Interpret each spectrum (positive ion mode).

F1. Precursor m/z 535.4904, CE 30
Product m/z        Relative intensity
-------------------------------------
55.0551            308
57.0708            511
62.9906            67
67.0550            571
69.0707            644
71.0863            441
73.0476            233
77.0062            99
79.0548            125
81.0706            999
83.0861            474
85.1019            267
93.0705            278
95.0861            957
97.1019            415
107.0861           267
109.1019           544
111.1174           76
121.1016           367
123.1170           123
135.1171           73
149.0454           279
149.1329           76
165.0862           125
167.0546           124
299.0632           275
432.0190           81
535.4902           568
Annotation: Small ions: 149.1329 C11H17+, 135.1171 C10H15+, 123.1170 C9H15+, 121.1016 C9H13+, 111.1174 C8H15+, 109.1019 C8H13+, 107.0861 C8H11+, 97.1019 C7H13+, 95.0861 C7H11+, 93.0705 C7H9+, 85.1019 C6H13+, 83.0861 C6H11+, 81.0706 C6H9+, 79.0548 C6H7+, 71.0863 C5H11+, 69.0707 C5H9+, 67.0550 C5H7+, 57.0708 C4H9+, 55.0551 C4H7+. Retention time: 15.1 min.

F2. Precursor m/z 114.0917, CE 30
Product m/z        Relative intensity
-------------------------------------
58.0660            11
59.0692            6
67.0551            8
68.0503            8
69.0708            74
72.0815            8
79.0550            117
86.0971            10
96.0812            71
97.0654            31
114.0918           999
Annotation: Likely Caprolactam, OC1=NCCCCC1 (C6H11NO, [M+H]+). Confidence 0.72. Retention time: 15.1 min.
Peak formulas, by exact mass: 114.0918: C6H12NO+ precursor | 97.0654: C6H9O+ | 96.0812: C6H10N+ | 86.0971: C5H12N+ | 79.0550: C6H7+ | 72.0815: C4H10N+ | 69.0708: C5H9+ | 68.0503: C4H6N+ | 67.0551: C5H7+ | 58.0660: C3H8N+
Chance of each structure for C6H11NO [M+H]+: Caprolactam, OC1=NCCCCC1 72% | other 28%

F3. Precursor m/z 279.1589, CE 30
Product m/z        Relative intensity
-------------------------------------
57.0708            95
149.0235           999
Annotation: Tentatively Dibutyl phthalate, CCCCOC(=O)c1ccccc1C(=O)OCCCC or a related isomer (C16H22O4, [M+H]+). Class: Benzene and substituted derivatives. Confidence 0.68. Retention time: 15.1 min.
Peak formulas, by exact mass: 149.0235: C8H5O3+ | 57.0708: C4H9+
Chance of each structure for C16H22O4 [M+H]+: Dibutyl phthalate, CCCCOC(=O)c1ccccc1C(=O)OCCCC 68% | Diisobutyl phthalate, CC(C)COC(=O)c1ccccc1C(=O)OCC(C)C 9% | other 23%

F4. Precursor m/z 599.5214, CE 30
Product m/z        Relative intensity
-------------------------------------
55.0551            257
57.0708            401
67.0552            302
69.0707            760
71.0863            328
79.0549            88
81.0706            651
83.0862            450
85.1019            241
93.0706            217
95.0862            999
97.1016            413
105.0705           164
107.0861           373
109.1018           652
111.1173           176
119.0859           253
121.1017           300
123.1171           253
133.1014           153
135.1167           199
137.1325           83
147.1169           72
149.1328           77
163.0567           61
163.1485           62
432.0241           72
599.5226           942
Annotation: Candidate ion formulas, none certain: C43H67O+ (score 0.11, explains 100%). Small ions: 163.1485 C12H19+, 149.1328 C11H17+, 147.1169 C11H15+, 137.1325 C10H17+, 135.1167 C10H15+, 133.1014 C10H13+, 123.1171 C9H15+, 121.1017 C9H13+, 119.0859 C9H11+, 111.1173 C8H15+, 109.1018 C8H13+, 107.0861 C8H11+, 105.0705 C8H9+, 97.1016 C7H13+, 95.0862 C7H11+, 93.0706 C7H9+, 85.1019 C6H13+, 83.0862 C6H11+, 81.0706 C6H9+, 79.0549 C6H7+, 71.0863 C5H11+, 69.0707 C5H9+, 67.0552 C5H7+, 57.0708 C4H9+, 55.0551 C4H7+. Retention time: 15.1 min.

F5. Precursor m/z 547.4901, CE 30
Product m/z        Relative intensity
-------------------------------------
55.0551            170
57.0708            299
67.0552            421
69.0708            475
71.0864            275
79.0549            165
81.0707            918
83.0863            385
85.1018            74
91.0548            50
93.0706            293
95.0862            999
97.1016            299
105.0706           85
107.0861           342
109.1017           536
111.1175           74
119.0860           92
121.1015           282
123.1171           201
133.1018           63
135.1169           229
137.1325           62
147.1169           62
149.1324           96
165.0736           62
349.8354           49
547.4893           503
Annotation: Candidate ion formulas, none certain: C36H67OS+ (score 0.09, explains 97%). Small ions: 147.1169 C11H15+, 137.1325 C10H17+, 135.1169 C10H15+, 133.1018 C10H13+, 123.1171 C9H15+, 121.1015 C9H13+, 119.0860 C9H11+, 111.1175 C8H15+, 109.1017 C8H13+, 107.0861 C8H11+, 105.0706 C8H9+, 97.1016 C7H13+, 95.0862 C7H11+, 93.0706 C7H9+, 85.1018 C6H13+, 83.0863 C6H11+, 81.0707 C6H9+, 79.0549 C6H7+, 71.0864 C5H11+, 69.0708 C5H9+, 67.0552 C5H7+, 57.0708 C4H9+, 55.0551 C4H7+. Retention time: 15.1 min.

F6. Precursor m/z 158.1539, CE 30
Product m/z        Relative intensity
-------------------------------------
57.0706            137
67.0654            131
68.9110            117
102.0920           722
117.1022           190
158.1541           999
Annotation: Likely formula C9H19NO ([M+H]+, ion C9H20NO+). Confidence 0.75. The spectrum may be mixed. Retention time: 15.1 min.
Peak formulas, by exact mass: 158.1541: C9H20NO+ precursor | 102.0920: C5H12NO+ | 57.0706: C4H9+
Chance of each structure for C9H19NO [M+H]+: N,N-dibutylformamide, CCCCN(C=O)CCCC 30% | N-tert-butyl-2,2-dimethylpropanamide, CC(C)(C)NC(=O)C(C)(C)C 5% | other 65%

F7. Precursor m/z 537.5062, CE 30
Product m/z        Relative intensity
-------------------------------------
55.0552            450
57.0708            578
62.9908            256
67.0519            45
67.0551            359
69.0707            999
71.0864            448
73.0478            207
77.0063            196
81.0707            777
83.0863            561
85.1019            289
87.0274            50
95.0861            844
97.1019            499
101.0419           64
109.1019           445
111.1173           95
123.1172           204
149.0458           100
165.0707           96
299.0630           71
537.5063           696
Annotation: Candidate ion formulas, none certain: C35H69OS+ (score 0.28, explains 91%). Small ions: 123.1172 C9H15+, 111.1173 C8H15+, 109.1019 C8H13+, 97.1019 C7H13+, 95.0861 C7H11+, 85.1019 C6H13+, 83.0863 C6H11+, 81.0707 C6H9+, 71.0864 C5H11+, 69.0707 C5H9+, 67.0551 C5H7+, 57.0708 C4H9+, 55.0552 C4H7+. Retention time: 15.1 min.

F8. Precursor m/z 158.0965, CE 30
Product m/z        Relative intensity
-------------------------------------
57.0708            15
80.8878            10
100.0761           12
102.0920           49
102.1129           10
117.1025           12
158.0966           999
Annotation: Ion formula probably C11H12N+. This scan alone may not settle the call. Retention time: 15.1 min.

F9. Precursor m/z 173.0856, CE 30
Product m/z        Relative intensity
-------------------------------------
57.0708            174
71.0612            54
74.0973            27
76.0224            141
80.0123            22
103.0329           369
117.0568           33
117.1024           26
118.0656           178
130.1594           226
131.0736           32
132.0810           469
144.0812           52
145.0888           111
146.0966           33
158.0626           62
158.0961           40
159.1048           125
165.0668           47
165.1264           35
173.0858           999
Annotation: Ion formula probably C6H13N4S+. Retention time: 15.1 min.

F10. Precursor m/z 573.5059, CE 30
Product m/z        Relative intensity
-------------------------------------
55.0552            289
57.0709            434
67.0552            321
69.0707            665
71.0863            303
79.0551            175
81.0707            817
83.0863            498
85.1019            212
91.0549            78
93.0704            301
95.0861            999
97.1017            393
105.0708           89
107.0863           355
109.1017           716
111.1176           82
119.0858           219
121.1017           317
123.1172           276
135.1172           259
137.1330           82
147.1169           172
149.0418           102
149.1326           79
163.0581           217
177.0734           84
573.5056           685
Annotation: Candidate ion formulas, none certain: C38H69OS+ (score 0.39, explains 96%). Small ions: 149.1326 C11H17+, 147.1169 C11H15+, 137.1330 C10H17+, 135.1172 C10H15+, 123.1172 C9H15+, 121.1017 C9H13+, 119.0858 C9H11+, 111.1176 C8H15+, 109.1017 C8H13+, 107.0863 C8H11+, 105.0708 C8H9+, 97.1017 C7H13+, 95.0861 C7H11+, 93.0704 C7H9+, 91.0549 C7H7+, 85.1019 C6H13+, 83.0863 C6H11+, 81.0707 C6H9+, 79.0551 C6H7+, 71.0863 C5H11+, 69.0707 C5H9+, 67.0552 C5H7+, 57.0709 C4H9+. Retention time: 15.1 min.

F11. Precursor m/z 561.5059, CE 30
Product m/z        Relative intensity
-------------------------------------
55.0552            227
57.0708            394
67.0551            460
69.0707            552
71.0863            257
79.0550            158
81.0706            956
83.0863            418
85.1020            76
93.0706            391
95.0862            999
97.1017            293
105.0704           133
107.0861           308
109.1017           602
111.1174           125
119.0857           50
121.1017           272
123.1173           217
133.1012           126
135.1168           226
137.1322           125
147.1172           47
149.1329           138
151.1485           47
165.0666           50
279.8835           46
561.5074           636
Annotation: Candidate ion formulas, none certain: C37H69OS+ (score 0.36, explains 100%). Small ions: 149.1329 C11H17+, 135.1168 C10H15+, 133.1012 C10H13+, 123.1173 C9H15+, 121.1017 C9H13+, 119.0857 C9H11+, 111.1174 C8H15+, 109.1017 C8H13+, 107.0861 C8H11+, 105.0704 C8H9+, 97.1017 C7H13+, 95.0862 C7H11+, 93.0706 C7H9+, 85.1020 C6H13+, 83.0863 C6H11+, 81.0706 C6H9+, 79.0550 C6H7+, 71.0863 C5H11+, 69.0707 C5H9+, 67.0551 C5H7+, 57.0708 C4H9+, 55.0552 C4H7+. Retention time: 15.1 min.

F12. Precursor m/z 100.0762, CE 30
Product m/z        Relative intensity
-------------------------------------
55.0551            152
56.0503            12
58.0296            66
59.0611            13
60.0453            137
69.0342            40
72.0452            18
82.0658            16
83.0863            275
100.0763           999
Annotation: Ion formula probably C5H10NO+. Confidence 0.88. Retention time: 15.1 min.
Peak formulas, by exact mass: 100.0763: C5H10NO+ precursor | 82.0658: C5H8N+ | 72.0452: C3H6NO+ | 69.0342: C4H5O+ | 60.0453: C2H6NO+ | 58.0296: C2H4NO+ | 56.0503: C3H6N+ | 55.0551: C4H7+
Chance of each structure for C5H9NO [M+H]+: alpha-Valerolactam, CCCC1NC1=O 10% | other 90%

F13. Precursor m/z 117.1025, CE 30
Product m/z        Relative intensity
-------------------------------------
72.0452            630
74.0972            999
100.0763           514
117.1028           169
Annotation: Likely 1,1-diethylurea, CCN(CC)C(N)=O (C5H12N2O, [M+H]+). Class: Organic carbonic acids and derivatives. Confidence 0.75. Retention time: 15.1 min.
Peak formulas, by exact mass: 117.1028: C5H13N2O+ precursor | 100.0763: C5H10NO+ | 74.0972: C4H12N+ | 72.0452: C3H6NO+
Chance of each structure for C5H12N2O [M+H]+: 1,1-diethylurea, CCN(CC)C(N)=O 75% | other 25%

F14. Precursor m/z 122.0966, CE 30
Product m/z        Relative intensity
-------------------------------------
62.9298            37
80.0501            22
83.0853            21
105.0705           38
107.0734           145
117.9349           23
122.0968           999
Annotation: Tentatively 3,4-Dimethylaniline, Cc1ccc(N)cc1C (C8H11N, [M+H]+). Confidence 0.52. Retention time: 15.1 min.
Peak formulas, by exact mass: 122.0968: C8H12N+ precursor | 107.0734: C7H9N+• | 105.0705: C8H9+ | 83.0853: C6H11+ | 80.0501: C5H6N+
Chance of each structure for C8H11N [M+H]+: 3,4-Dimethylaniline, Cc1ccc(N)cc1C 52% | 3,5-Xylidine, Cc1cc(C)cc(N)c1 10% | 2,5-Xylidine, Cc1ccc(C)c(N)c1 9% | 2,4-Dimethylaniline, Cc1ccc(N)c(C)c1 5% | other 24%

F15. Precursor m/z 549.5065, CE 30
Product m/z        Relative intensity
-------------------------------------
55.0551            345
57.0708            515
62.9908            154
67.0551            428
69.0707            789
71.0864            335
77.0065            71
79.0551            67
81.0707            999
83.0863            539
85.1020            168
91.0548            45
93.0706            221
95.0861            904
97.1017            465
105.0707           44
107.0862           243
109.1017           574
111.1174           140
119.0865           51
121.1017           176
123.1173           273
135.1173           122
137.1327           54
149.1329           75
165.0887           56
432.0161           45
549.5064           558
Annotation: Candidate ion formulas, none certain: C36H69OS+ (score 0.42, explains 100%). Small ions: 149.1329 C11H17+, 137.1327 C10H17+, 135.1173 C10H15+, 123.1173 C9H15+, 121.1017 C9H13+, 119.0865 C9H11+, 111.1174 C8H15+, 109.1017 C8H13+, 107.0862 C8H11+, 97.1017 C7H13+, 95.0861 C7H11+, 93.0706 C7H9+, 85.1020 C6H13+, 83.0863 C6H11+, 81.0707 C6H9+, 79.0551 C6H7+, 71.0864 C5H11+, 69.0707 C5H9+, 67.0551 C5H7+, 57.0708 C4H9+, 55.0551 C4H7+. Retention time: 15.1 min.

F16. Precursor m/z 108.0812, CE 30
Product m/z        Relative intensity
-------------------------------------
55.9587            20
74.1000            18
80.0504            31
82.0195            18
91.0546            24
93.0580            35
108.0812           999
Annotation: Tentatively o-Toluidine, Cc1ccccc1N (C7H9N, [M+H]+). Class: Benzene and substituted derivatives. Confidence 0.61. Retention time: 15.1 min.
Peak formulas, by exact mass: 108.0812: C7H10N+ precursor | 93.0580: C6H7N+• | 91.0546: C7H7+ | 80.0504: C5H6N+
Chance of each structure for C7H9N [M+H]+: o-Toluidine, Cc1ccccc1N 61% | 4-Methylaniline, Cc1ccc(N)cc1 8% | 3-ethylpyridine, CCc1cccnc1 5% | other 26%

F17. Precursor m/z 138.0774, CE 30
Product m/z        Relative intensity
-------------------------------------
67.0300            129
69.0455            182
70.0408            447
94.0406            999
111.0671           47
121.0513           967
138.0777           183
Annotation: Likely formula C5H7N5 ([M+H]+, ion C5H8N5+). Confidence 0.73. The spectrum may be mixed. Retention time: 15.2 min.
Peak formulas, by exact mass: 138.0777: C5H8N5+ precursor | 121.0513: C5H5N4+ | 111.0671: C4H7N4+ | 94.0406: C4H4N3+ | 69.0455: C3H5N2+ | 67.0300: C3H3N2+

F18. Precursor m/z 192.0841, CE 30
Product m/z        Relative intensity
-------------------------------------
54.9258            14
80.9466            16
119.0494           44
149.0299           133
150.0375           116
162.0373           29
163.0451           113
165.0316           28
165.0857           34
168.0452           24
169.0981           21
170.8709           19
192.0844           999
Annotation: Ion formula C11H14NS+; adduct and structure open. This scan alone may not settle the call. Confidence 0.97. Retention time: 15.2 min.
Peak formulas, by exact mass: 192.0844: C11H14NS+ precursor | 163.0451: C9H9NS+• | 162.0373: C9H8NS+ | 150.0375: C8H8NS+ | 149.0299: C8H7NS+•

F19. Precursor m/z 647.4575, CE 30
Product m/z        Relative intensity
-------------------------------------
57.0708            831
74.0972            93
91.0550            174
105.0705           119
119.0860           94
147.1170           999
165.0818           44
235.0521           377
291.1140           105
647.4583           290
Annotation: Tentatively Irgafos 168, CC(C)(C)c1ccc(OP(Oc2ccc(C(C)(C)C)cc2C(C)(C)C)Oc2ccc(C(C)(C)C)cc2C(C)(C)C)c(C(C)(C)C)c1 or a related isomer (C42H63O3P, [M+H]+). Class: Benzene and substituted derivatives. Confidence 0.53. Retention time: 15.2 min.
Peak formulas, by exact mass: 647.4583: C42H64O3P+ precursor | 235.0521: C12H12O3P+ | 147.1170: C11H15+ | 119.0860: C9H11+ | 105.0705: C8H9+ | 91.0550: C7H7+ | 57.0708: C4H9+
Chance of each structure for C42H63O3P [M+H]+: Irgafos 168, CC(C)(C)c1ccc(OP(Oc2ccc(C(C)(C)C)cc2C(C)(C)C)Oc2ccc(C(C)(C)C)cc2C(C)(C)C)c(C(C)(C)C)c1 27% | other 73%

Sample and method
Source: Homo sapiens
Instrument: Thermo Q Exactive Orbitrap
Material: cultured cells
Method: positive mode, reversed phase
Time: 24 h
Strain: 5637 bladder cancer cell line
Sample metadata: chromatography: Reversed phase; Acquity UPLC HSS T3 (150 x 2.1mm,1.8um); treatment: Hypoxia plus glucose restriction
Title: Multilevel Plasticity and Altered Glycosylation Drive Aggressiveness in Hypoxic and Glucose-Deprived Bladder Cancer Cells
